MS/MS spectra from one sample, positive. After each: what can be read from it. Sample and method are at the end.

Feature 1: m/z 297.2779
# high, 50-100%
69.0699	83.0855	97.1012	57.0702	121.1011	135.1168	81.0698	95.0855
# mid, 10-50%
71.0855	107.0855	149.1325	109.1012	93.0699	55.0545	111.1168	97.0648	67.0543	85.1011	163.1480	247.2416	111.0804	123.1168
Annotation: Fragments: 83.0855 C6H11+, 69.0699 C5H9+. A weak lead: FA 18:1 methyl ester, C19H36O2, [M+H]+. Observed at 2260 s.

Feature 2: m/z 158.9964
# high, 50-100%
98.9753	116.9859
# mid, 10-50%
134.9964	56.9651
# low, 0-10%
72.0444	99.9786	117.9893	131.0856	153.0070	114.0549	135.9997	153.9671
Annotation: Reads as inorganic or metal-containing ion. Observed at 2066 s.

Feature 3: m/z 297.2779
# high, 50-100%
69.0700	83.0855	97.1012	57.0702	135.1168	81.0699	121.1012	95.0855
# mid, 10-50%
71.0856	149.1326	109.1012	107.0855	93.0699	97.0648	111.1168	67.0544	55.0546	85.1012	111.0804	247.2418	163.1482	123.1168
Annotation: Assigned ions: 97.1012 C7H13+, 83.0855 C6H11+, 69.0700 C5H9+, 57.0702 C4H9+. A weak lead: FA 18:1 methyl ester, C19H36O2, [M+H]+. Observed at 2151 s.

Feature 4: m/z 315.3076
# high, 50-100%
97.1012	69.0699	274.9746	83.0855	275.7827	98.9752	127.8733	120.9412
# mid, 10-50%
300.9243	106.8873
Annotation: Ion formula C19H40NO2+; adduct and structure open. The selected precursor is its M+1 isotope peak. Observed at 2317 s.

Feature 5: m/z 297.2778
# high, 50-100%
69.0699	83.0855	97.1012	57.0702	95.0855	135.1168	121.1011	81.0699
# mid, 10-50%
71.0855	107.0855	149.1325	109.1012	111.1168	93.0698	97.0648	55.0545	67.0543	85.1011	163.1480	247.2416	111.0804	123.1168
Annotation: Main product ions: 97.1012 C7H13+, 83.0855 C6H11+, 69.0699 C5H9+, 57.0702 C4H9+. A weak lead: FA 18:1 methyl ester, C19H36O2, [M+H]+. Observed at 2355 s.

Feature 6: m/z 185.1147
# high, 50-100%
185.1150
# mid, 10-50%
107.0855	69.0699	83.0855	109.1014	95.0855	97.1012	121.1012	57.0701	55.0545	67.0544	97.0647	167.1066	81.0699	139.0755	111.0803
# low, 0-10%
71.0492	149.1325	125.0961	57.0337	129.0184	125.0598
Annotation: Low-mass fragments fit 139.0755 C8H11O2+, 125.0598 C7H9O2+, 111.0803 C7H11O+, 57.0701 C4H9+. Observed at 2288 s.

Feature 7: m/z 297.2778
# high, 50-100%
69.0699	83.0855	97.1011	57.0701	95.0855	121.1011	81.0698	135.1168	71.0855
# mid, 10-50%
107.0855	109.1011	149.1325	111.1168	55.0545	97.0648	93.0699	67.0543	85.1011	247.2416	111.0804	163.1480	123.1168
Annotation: Peaks explained: 97.1011 C7H13+, 83.0855 C6H11+, 69.0699 C5H9+. A weak lead: FA 18:1 methyl ester, C19H36O2, [M+H]+. Observed at 2311 s.

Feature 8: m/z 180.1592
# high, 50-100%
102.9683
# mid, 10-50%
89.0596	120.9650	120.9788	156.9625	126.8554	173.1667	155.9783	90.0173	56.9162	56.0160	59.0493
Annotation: Reads as inorganic or metal-containing ion. A better scan would help confirm this. Observed at 2389 s.

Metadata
Organism or sample type: Mus musculus
Mass spectrometer: Thermo Exactive Plus Orbitrap
Sample: method: HILIC, positive mode; time: 9 h; genotype: wild type; material: bone marrow-derived macrophages; treatment: LPS; chromatography: HILIC; XBridge BEH Amide (150 x 2.1mm, 2.5um)
Dataset: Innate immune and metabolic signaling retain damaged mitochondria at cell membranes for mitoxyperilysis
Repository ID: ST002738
